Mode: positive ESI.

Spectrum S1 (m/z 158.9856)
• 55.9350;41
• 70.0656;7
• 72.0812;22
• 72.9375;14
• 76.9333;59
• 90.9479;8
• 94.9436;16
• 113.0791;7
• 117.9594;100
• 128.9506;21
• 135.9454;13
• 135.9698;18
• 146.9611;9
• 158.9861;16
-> Reads as inorganic or metal-containing ion. tR 177 s.

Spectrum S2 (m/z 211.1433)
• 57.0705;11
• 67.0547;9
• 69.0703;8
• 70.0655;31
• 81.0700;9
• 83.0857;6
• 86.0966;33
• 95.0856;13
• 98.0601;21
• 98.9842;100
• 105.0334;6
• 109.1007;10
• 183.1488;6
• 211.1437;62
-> Composition C11H19N2O2+; not identified further. tR 180 s.
Assigned peaks: m/z 211.1437 precursor; m/z 183.1488 C10H19N2O+ (CO lost); m/z 109.1007 C8H13+; m/z 105.0334 C7H5O+; m/z 98.0601 C5H8NO+; m/z 95.0856 C7H11+; m/z 86.0966 C5H12N+; m/z 83.0857 C6H11+; m/z 81.0700 C6H9+; m/z 70.0655 C4H8N+; m/z 69.0703 C5H9+; m/z 67.0547 C5H7+; m/z 57.0705 C4H9+

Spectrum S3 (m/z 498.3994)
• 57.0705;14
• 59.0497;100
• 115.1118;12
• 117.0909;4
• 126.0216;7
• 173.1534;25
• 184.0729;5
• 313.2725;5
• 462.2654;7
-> Small ions: 115.1118 C7H15O+, 59.0497 C3H7O+, 57.0705 C4H9+. tR 181 s.

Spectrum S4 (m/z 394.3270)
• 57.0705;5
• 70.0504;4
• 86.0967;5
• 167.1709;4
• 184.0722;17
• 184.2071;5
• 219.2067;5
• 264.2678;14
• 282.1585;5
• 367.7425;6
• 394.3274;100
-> Small ions: 86.0967 C5H12N+, 57.0705 C4H9+. tR 183 s.

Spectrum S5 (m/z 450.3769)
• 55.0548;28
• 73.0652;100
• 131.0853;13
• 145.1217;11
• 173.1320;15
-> Likely formula C24H48O6 ([M+NH4]+, ion C24H52NO6+). tR 184 s.
Assigned peaks: m/z 173.1320 C13H17+; m/z 145.1217 C8H17O2+; m/z 131.0853 C10H11+; m/z 73.0652 C4H9O+; m/z 55.0548 C4H7+
Candidates for C24H48O6 [M+NH4]+, with the chance of each: 1,6,11,16,21,26-hexaoxacyclotriacontane, C1CCOCCCCOCCCCOCCCCOCCCCOCCCCOC1, p=48%; none of these, p=52%

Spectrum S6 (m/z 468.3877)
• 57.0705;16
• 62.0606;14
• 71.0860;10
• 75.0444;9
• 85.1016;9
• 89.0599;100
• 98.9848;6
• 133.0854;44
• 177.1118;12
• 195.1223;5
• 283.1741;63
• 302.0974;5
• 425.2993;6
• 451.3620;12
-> Likely formula C24H50O7 ([M+NH4]+, ion C24H54NO7+). tR 187 s.
Assigned peaks: m/z 451.3620 C24H51O7+ (NH3 lost); m/z 283.1741 C12H27O7+; m/z 195.1223 C8H19O5+; m/z 85.1016 C6H13+; m/z 75.0444 C3H7O2+; m/z 71.0860 C5H11+; m/z 57.0705 C4H9+
Candidates for C24H50O7 [M+NH4]+, with the chance of each: Hexaethylene glycol monododecyl ether, CCCCCCCCCCCCOCCOCCOCCOCCOCCOCCO, p=15%; CCCCCCCCCCC(C)OCCOCCOCCOCCOCCOCCO (in silico), p=5%; CCCCCCCC(CCCC)OCCOCCOCCOCCOCCOCCO, p=4%; none of these, p=76%

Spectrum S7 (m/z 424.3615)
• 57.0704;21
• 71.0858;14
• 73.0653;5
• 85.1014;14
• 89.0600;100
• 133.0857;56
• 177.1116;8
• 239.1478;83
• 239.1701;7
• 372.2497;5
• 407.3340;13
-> Likely Laureth-5, CCCCCCCCCCCCOCCOCCOCCOCCOCCO or a close isomer (C22H46O6, [M+NH4]+). Class: Organooxygen compounds. tR 188 s.
Assigned peaks: m/z 239.1478 C10H23O6+; m/z 85.1014 C6H13+; m/z 73.0653 C4H9O+; m/z 71.0858 C5H11+; m/z 57.0704 C4H9+
Candidates for C22H46O6 [M+NH4]+, with the chance of each: Laureth-5, CCCCCCCCCCCCOCCOCCOCCOCCOCCO, p=47%; CCCCCCCCCCC(C)OCCOCCOCCOCCOCCO, p=17%; CCCCCCCCCC(CC)OCCOCCOCCOCCOCCO, p=9%; CCCCCCCC(CCCC)OCCOCCOCCOCCOCCO, p=4%; none of these, p=23%

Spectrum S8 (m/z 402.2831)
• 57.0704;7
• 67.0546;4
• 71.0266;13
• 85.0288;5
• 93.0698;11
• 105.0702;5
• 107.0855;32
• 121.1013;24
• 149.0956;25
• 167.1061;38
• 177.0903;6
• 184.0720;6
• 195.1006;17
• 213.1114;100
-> Ion formula probably C21H40NO6+. tR 188 s.
Assigned peaks: m/z 213.1114 C11H17O4+; m/z 195.1006 C11H15O3+; m/z 177.0903 C11H13O2+; m/z 167.1061 C10H15O2+; m/z 149.0956 C10H13O+; m/z 121.1013 C9H13+; m/z 107.0855 C8H11+; m/z 105.0702 C8H9+; m/z 93.0698 C7H9+; m/z 85.0288 C4H5O2+; m/z 67.0546 C5H7+; m/z 57.0704 C4H9+

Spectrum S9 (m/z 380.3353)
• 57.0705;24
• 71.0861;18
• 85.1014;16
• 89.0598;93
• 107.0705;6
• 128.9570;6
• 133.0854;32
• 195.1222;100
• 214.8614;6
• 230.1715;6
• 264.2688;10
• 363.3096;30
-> Likely 3,6,9,12-Tetraoxatetracosan-1-ol, CCCCCCCCCCCCOCCOCCOCCOCCO or a close isomer (C20H42O5, [M+NH4]+). tR 189 s.
Assigned peaks: m/z 363.3096 C20H43O5+ (NH3 lost); m/z 264.2688 C18H34N+; m/z 195.1222 C8H19O5+; m/z 107.0705 C4H11O3+; m/z 85.1014 C6H13+; m/z 71.0861 C5H11+; m/z 57.0705 C4H9+
Candidates for C20H42O5 [M+NH4]+, with the chance of each: 3,6,9,12-Tetraoxatetracosan-1-ol, CCCCCCCCCCCCOCCOCCOCCOCCO, p=75%; 2-[2-[2-[2-(3-methylundecoxy)ethoxy]ethoxy]ethoxy]ethanol, CCCCCCCCC(C)CCOCCOCCOCCOCCO, p=3%; none of these, p=22%

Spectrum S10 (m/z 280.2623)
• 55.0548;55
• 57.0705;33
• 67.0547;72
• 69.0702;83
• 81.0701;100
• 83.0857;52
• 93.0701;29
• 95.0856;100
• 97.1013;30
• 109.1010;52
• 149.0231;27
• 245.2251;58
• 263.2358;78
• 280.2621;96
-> A weak lead: FA 18:2 amide, C18H33NO, [M+H]+. tR 190 s.
Assigned peaks: m/z 280.2621 precursor; m/z 263.2358 C18H31O+ (NH3 lost); m/z 245.2251 C18H29+ (H2O + NH3 lost); m/z 109.1010 C8H13+; m/z 97.1013 C7H13+; m/z 95.0856 C7H11+; m/z 93.0701 C7H9+; m/z 83.0857 C6H11+; m/z 81.0701 C6H9+; m/z 69.0702 C5H9+; m/z 67.0547 C5H7+; m/z 57.0705 C4H9+; m/z 55.0548 C4H7+

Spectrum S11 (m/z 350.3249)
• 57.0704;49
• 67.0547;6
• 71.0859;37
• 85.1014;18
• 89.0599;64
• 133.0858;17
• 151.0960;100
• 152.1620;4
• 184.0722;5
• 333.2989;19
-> [M+NH4]+ of C19H40O4; a weak lead is 2-[2-(2-tridecoxyethoxy)ethoxy]ethanol, CCCCCCCCCCCCCOCCOCCOCCO or something close to it. tR 191 s.
Assigned peaks: m/z 333.2989 C19H41O4+ (NH3 lost); m/z 151.0960 C6H15O4+; m/z 85.1014 C6H13+; m/z 71.0859 C5H11+; m/z 67.0547 C5H7+; m/z 57.0704 C4H9+
Candidates for C19H40O4 [M+NH4]+, with the chance of each: 2-[2-(2-tridecoxyethoxy)ethoxy]ethanol, CCCCCCCCCCCCCOCCOCCOCCO, p=58%; 2-[2-[2-(11-methyldodecoxy)ethoxy]ethoxy]ethanol, CC(C)CCCCCCCCCCOCCOCCOCCO, p=7%; none of these, p=35%

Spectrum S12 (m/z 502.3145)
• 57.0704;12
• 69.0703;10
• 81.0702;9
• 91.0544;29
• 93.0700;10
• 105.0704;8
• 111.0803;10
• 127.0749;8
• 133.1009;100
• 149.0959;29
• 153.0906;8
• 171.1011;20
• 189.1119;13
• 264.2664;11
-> Likely CCCc1ccc(C2OC(C(O)CO)C3OC(c4ccc(CCC)cc4)OC(CCC)C3O2)cc1 (C29H40O6, [M+NH4]+). tR 193 s.
Assigned peaks: m/z 189.1119 C9H17O4+; m/z 171.1011 C9H15O3+; m/z 153.0906 C9H13O2+; m/z 149.0959 C10H13O+; m/z 133.1009 C10H13+; m/z 127.0749 C7H11O2+; m/z 111.0803 C7H11O+; m/z 105.0704 C8H9+; m/z 93.0700 C7H9+; m/z 91.0544 C7H7+ benzyl/tropylium; m/z 81.0702 C6H9+; m/z 69.0703 C5H9+; m/z 57.0704 C4H9+
Candidates for C29H40O6 [M+NH4]+, with the chance of each: CCCc1ccc(C2OC(C(O)CO)C3OC(c4ccc(CCC)cc4)OC(CCC)C3O2)cc1, p=79%; none of these, p=21%

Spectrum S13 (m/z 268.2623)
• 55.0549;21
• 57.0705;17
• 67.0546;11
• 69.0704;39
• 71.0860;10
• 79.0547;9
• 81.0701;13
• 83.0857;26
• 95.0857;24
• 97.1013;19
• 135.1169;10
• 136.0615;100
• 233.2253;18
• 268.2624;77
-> Ion formula probably C17H34NO+. tR 193 s.
Assigned peaks: m/z 268.2624 precursor; m/z 233.2253 C17H29+ (H2O + NH3 lost); m/z 135.1169 C10H15+; m/z 97.1013 C7H13+; m/z 95.0857 C7H11+; m/z 83.0857 C6H11+; m/z 81.0701 C6H9+; m/z 79.0547 C6H7+; m/z 71.0860 C5H11+; m/z 69.0704 C5H9+; m/z 67.0546 C5H7+; m/z 57.0705 C4H9+; m/z 55.0549 C4H7+

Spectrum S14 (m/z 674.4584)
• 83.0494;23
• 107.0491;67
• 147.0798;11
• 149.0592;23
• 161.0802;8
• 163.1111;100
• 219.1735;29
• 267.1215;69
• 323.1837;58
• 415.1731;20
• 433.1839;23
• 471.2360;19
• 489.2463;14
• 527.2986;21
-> Likely CC(C)(C)c1cc(CCC(=O)OCC(CO)(CO)COC(=O)CCc2cc(C(C)(C)C)c(O)c(C(C)(C)C)c2)cc(C(C)(C)C)c1O (C39H60O8, [M+NH4]+). tR 196 s.
Assigned peaks: m/z 489.2463 C27H37O8+; m/z 433.1839 C23H29O8+; m/z 323.1837 C18H27O5+; m/z 267.1215 C14H19O5+; m/z 219.1735 C15H23O+; m/z 163.1111 C11H15O+; m/z 161.0802 C7H13O4+; m/z 149.0592 C9H9O2+; m/z 147.0798 C10H11O+; m/z 107.0491 C7H7O+ hydroxybenzyl; m/z 83.0494 C5H7O+
Candidates for C39H60O8 [M+NH4]+, with the chance of each: CC(C)(C)c1cc(CCC(=O)OCC(CO)(CO)COC(=O)CCc2cc(C(C)(C)C)c(O)c(C(C)(C)C)c2)cc(C(C)(C)C)c1O, p=76%; none of these, p=24%

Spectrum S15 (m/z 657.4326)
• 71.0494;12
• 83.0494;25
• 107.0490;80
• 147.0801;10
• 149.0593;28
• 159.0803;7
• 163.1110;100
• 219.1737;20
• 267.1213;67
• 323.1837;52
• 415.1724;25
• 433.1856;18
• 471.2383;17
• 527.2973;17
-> Likely CC(C)(C)c1cc(CCC(=O)OCC(CO)(CO)COC(=O)CCc2cc(C(C)(C)C)c(O)c(C(C)(C)C)c2)cc(C(C)(C)C)c1O (C39H60O8, [M+H]+). tR 197 s.
Assigned peaks: m/z 471.2383 C27H35O7+; m/z 433.1856 C23H29O8+; m/z 323.1837 C18H27O5+; m/z 267.1213 C14H19O5+; m/z 219.1737 C15H23O+; m/z 163.1110 C11H15O+; m/z 159.0803 C11H11O+; m/z 149.0593 C9H9O2+; m/z 147.0801 C10H11O+; m/z 107.0490 C7H7O+ hydroxybenzyl; m/z 83.0494 C5H7O+; m/z 71.0494 C4H7O+
Candidates for C39H60O8 [M+H]+, with the chance of each: CC(C)(C)c1cc(CCC(=O)OCC(CO)(CO)COC(=O)CCc2cc(C(C)(C)C)c(O)c(C(C)(C)C)c2)cc(C(C)(C)C)c1O, p=72%; none of these, p=28%

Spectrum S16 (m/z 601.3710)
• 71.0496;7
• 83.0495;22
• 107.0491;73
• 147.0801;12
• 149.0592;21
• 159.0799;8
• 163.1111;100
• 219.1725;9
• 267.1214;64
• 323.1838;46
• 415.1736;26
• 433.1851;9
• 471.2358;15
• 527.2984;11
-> Ion formula probably C35H53O8+. tR 197 s.
Assigned peaks: m/z 527.2984 C31H43O7+ (C4H10O lost); m/z 471.2358 C27H35O7+; m/z 433.1851 C23H29O8+; m/z 415.1736 C23H27O7+; m/z 323.1838 C18H27O5+; m/z 267.1214 C14H19O5+; m/z 163.1111 C11H15O+; m/z 159.0799 C11H11O+; m/z 149.0592 C9H9O2+; m/z 147.0801 C10H11O+; m/z 107.0491 C7H7O+; m/z 83.0495 C5H7O+; m/z 71.0496 C4H7O+
Candidates for C35H52O8 [M+H]+, with the chance of each: CC(C)(C)c1cc(CCC(=O)OCC(CO)(CO)COC(=O)CCc2cc(C(C)(C)C)c(O)c(C(C)(C)C)c2)ccc1O (in silico), p=16%; none of these, p=84%

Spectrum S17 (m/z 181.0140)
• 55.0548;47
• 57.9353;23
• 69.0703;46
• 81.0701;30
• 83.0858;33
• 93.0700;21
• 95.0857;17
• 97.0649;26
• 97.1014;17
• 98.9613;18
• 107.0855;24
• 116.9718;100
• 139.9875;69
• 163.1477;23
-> Reads as inorganic or metal-containing ion. A better scan would help confirm this. tR 198 s.

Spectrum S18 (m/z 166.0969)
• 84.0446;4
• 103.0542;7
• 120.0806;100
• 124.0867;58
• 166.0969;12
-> Composition C8H12N3O+; not identified further. tR 198 s.

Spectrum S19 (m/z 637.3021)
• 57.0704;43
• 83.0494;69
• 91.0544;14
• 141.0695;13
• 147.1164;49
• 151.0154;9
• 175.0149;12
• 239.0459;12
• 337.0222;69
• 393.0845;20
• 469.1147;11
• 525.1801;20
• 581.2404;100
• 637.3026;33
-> Ion formula probably C33H51O8P2+. tR 200 s.
Assigned peaks: m/z 637.3026 precursor; m/z 581.2404 C29H43O8P2+ (C4H8 lost); m/z 525.1801 C25H35O8P2+; m/z 393.0845 C15H23O8P2+; m/z 337.0222 C11H15O8P2+; m/z 239.0459 C11H12O4P+; m/z 175.0149 C6H8O4P+; m/z 151.0154 C4H8O4P+; m/z 147.1164 C11H15+; m/z 141.0695 C11H9+; m/z 91.0544 C7H7+; m/z 83.0494 C5H7O+; m/z 57.0704 C4H9+
Candidates for C33H50O8P2 [M+H]+, with the chance of each: CC(C)(C)c1ccc(OP2(=O)OCC3(CO2)COP(=O)(Oc2ccc(C(C)(C)C)cc2C(C)(C)C)OC3)c(C(C)(C)C)c1, p=49%; none of these, p=51%

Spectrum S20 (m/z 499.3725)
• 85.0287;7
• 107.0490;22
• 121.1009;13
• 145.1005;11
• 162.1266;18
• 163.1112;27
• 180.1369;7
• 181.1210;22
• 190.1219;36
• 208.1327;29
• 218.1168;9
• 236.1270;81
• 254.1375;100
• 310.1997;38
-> Ion formula probably C27H51N2O6+. tR 201 s.
Assigned peaks: m/z 310.1997 C17H28NO4+; m/z 254.1375 C13H20NO4+; m/z 236.1270 C13H18NO3+; m/z 218.1168 C13H16NO2+; m/z 208.1327 C12H18NO2+; m/z 190.1219 C12H16NO+; m/z 163.1112 C11H15O+; m/z 145.1005 C11H13+; m/z 121.1009 C9H13+; m/z 107.0490 C7H7O+; m/z 85.0287 C4H5O2+

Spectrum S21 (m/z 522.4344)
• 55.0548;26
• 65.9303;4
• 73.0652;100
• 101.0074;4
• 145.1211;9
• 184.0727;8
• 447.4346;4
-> Candidate ion formulas, none certain: C28H60NO7+ 0.41. Small ions: 73.0652 C4H9O+, 55.0548 C4H7+. tR 204 s.

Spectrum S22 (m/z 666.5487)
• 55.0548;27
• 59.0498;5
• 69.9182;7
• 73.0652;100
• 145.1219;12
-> Candidate ion formulas, none certain: C36H76NO9+ 0.82. Assuming C36H76NO9+: main product ions: 145.1219 C8H17O2+, 73.0652 C4H9O+, 59.0498 C3H7O+, 55.0548 C4H7+. tR 204 s.

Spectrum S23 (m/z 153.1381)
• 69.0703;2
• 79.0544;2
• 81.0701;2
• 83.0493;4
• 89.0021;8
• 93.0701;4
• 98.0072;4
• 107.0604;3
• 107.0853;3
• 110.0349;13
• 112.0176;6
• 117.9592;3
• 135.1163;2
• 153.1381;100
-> Ion formula probably C9H17N2+. tR 205 s.

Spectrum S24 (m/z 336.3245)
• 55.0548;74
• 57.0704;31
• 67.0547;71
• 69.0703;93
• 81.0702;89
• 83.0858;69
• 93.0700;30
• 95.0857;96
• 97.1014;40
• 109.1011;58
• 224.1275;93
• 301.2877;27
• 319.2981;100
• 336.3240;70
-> A weak lead: FA 22:2 amide, C22H41NO, [M+H]+. tR 206 s.
Assigned peaks: m/z 336.3240 precursor; m/z 319.2981 C22H39O+ (NH3 lost); m/z 301.2877 C22H37+ (H2O + NH3 lost); m/z 109.1011 C8H13+; m/z 97.1014 C7H13+; m/z 95.0857 C7H11+; m/z 93.0700 C7H9+; m/z 83.0858 C6H11+; m/z 81.0702 C6H9+; m/z 69.0703 C5H9+; m/z 67.0547 C5H7+; m/z 57.0704 C4H9+; m/z 55.0548 C4H7+

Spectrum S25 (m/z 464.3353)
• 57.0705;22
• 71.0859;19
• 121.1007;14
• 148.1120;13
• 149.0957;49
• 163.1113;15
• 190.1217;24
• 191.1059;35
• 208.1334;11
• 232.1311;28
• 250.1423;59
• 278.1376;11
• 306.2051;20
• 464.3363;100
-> Ion formula probably C27H46NO5+. tR 207 s.
Assigned peaks: m/z 464.3363 precursor; m/z 306.2051 C18H28NO3+; m/z 278.1376 C15H20NO4+; m/z 208.1334 C12H18NO2+; m/z 191.1059 C12H15O2+; m/z 190.1217 C12H16NO+; m/z 163.1113 C11H15O+; m/z 149.0957 C10H13O+; m/z 148.1120 C10H14N+; m/z 121.1007 C9H13+; m/z 71.0859 C5H11+; m/z 57.0705 C4H9+

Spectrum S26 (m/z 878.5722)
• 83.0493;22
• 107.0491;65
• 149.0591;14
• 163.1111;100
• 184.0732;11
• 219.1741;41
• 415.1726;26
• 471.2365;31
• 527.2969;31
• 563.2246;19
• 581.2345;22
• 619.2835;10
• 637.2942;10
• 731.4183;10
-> Likely formula C52H76O10 ([M+NH4]+, ion C52H80NO10+). tR 209 s.
Assigned peaks: m/z 471.2365 C27H35O7+; m/z 219.1741 C15H23O+; m/z 184.0732 C9H12O4+•; m/z 163.1111 C11H15O+; m/z 149.0591 C9H9O2+; m/z 107.0491 C7H7O+; m/z 83.0493 C5H7O+

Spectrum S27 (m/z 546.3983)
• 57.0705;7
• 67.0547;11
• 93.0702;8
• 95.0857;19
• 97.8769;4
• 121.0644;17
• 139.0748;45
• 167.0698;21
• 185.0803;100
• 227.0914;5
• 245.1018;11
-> Likely formula C29H52O8 ([M+NH4]+, ion C29H56NO8+). This ion alone may not settle the call. tR 211 s.
Assigned peaks: m/z 245.1018 C11H17O6+; m/z 227.0914 C11H15O5+; m/z 185.0803 C9H13O4+; m/z 167.0698 C9H11O3+; m/z 139.0748 C8H11O2+; m/z 121.0644 C8H9O+; m/z 95.0857 C7H11+; m/z 93.0702 C7H9+; m/z 67.0547 C5H7+; m/z 57.0705 C4H9+

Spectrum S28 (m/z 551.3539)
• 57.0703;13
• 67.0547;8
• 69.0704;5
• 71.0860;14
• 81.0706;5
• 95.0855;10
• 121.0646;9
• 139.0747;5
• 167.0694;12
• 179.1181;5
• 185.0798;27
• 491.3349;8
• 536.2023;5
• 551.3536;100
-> Likely formula C29H52O8 ([M+Na]+, ion C29H52NaO8+). tR 211 s.
Assigned peaks: m/z 551.3536 precursor; m/z 491.3349 C27H48NaO6+ (C2H4O2 lost); m/z 185.0798 C9H13O4+; m/z 167.0694 C9H11O3+; m/z 139.0747 C8H11O2+; m/z 121.0646 C8H9O+; m/z 95.0855 C7H11+; m/z 81.0706 C6H9+; m/z 71.0860 C5H11+; m/z 69.0704 C5H9+; m/z 67.0547 C5H7+; m/z 57.0703 C4H9+

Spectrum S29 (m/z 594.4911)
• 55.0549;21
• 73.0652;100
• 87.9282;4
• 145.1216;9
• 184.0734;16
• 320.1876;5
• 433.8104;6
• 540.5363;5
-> Ion formula probably C32H68NO8+. tR 212 s.
Assigned peaks: m/z 184.0734 C9H12O4+•; m/z 145.1216 C8H17O2+; m/z 73.0652 C4H9O+; m/z 55.0549 C4H7+

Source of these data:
Mass spectrometer: Q Exactive Plus
Preparation in this study: Standard at 10 uM in 100% LC-MS-grade methanol, run on a C8 column, Q Exactive Plus.
Material: octadecenamide
Run type: standard
Extract: 100% LC-MS-grade methanol
Method: C8 column, Q Exactive Plus
Dose: 10 uM
Data set: Wildling Project Octadecenamide Standard
